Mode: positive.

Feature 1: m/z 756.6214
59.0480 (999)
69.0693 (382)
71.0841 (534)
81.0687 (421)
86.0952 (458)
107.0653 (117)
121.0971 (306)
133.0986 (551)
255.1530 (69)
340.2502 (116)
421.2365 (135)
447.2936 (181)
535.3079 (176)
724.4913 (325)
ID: By mass alone: 86.0952 C5H12N+, 81.0687 C6H9+, 69.0693 C5H9+, 59.0480 C3H7O+. Possible markers: 86.0952 (leucine or isoleucine immonium). It comes off at 10.6 min.

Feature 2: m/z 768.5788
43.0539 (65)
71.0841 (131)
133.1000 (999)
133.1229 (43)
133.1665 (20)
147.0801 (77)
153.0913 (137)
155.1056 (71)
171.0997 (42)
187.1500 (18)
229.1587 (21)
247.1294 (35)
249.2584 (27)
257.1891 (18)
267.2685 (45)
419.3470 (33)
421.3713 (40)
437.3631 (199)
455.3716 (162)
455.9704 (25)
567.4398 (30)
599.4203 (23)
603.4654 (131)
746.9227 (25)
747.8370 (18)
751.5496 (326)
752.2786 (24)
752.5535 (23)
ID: Likely formula C47H74O7 ([M+NH4]+, ion C47H78NO7+). A better scan would help confirm this. It comes off at 11.2 min.
Candidates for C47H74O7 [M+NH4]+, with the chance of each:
  CCCCCCCCCCCCCCCCCC(=O)OCC(O)C1OC(c2ccc(CCC)cc2)OC2C(CCC)OC(c3ccc(CCC)cc3)OC12 (in silico) 6%
  CCCCCCCCCCCCCCCCCC(=O)OC(CO)C1OC(c2ccc(CCC)cc2)OC2C(CCC)OC(c3ccc(CCC)cc3)OC12 (in silico) 4%
  something else 90%
Fragment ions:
  m/z 751.5496 C47H75O7+ (NH3 lost)
  m/z 455.3716 C27H51O5+
  m/z 437.3631 C30H47NO+•
  m/z 171.0997 C9H15O3+
  m/z 155.1056 C9H15O2+
  m/z 147.0801 C10H11O+
  m/z 133.1000 C10H13+
  m/z 43.0539 C3H7+

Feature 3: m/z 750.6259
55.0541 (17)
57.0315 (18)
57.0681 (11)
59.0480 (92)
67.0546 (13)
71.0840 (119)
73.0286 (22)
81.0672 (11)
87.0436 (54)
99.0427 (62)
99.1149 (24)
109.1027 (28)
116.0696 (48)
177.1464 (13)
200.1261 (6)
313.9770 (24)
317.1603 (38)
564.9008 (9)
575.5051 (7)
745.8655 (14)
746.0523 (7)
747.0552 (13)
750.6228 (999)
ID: By mass alone: 116.0696 C5H10NO2+, 87.0436 C4H7O2+, 73.0286 C3H5O2+, 67.0546 C5H7+, 59.0480 C3H7O+, 55.0541 C4H7+. It comes off at 10.4 min.

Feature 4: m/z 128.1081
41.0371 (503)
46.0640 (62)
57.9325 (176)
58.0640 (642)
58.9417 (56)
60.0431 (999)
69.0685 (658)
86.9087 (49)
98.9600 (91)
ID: No annotation. It comes off at 13.4 min.

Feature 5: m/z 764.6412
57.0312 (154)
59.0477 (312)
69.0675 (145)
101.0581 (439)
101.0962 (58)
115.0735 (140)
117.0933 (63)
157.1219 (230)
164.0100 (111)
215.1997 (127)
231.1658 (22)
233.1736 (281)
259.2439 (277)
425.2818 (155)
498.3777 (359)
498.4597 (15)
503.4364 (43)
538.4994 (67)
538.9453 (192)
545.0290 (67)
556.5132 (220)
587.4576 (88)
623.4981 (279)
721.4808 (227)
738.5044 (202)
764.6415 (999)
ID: By mass alone: 157.1219 C9H17O2+, 101.0962 C6H13O+. It comes off at 10.3 min.

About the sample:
Sample origin: Aspergillus christenseniae
Acquired on: 6545 Q-TOF LC/MS
Study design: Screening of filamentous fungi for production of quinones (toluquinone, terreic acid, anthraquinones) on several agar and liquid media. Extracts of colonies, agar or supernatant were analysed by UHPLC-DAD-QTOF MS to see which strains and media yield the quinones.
Medium: malt extract autolysate agar
Setting: agar plate screening
Strain: IBT 22043
Title: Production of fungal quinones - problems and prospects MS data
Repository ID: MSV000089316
